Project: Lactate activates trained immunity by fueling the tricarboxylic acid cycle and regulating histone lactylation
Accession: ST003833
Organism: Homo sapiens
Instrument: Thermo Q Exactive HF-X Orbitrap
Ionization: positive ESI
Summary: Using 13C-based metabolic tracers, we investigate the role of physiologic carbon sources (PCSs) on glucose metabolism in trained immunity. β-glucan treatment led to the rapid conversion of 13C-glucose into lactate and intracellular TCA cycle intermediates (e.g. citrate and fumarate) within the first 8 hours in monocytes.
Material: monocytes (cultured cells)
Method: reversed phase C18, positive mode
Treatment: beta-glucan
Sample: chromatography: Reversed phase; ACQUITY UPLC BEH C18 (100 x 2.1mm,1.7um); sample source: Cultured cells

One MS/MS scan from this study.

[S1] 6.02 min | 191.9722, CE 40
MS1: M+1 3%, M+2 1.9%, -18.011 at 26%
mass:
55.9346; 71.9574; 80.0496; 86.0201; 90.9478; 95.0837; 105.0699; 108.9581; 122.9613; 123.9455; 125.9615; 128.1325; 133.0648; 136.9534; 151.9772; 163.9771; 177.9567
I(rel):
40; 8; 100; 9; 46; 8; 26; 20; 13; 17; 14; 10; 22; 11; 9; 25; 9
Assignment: Reads as iron adduct ion (FeC4H8O5+). Confidence 0.82.
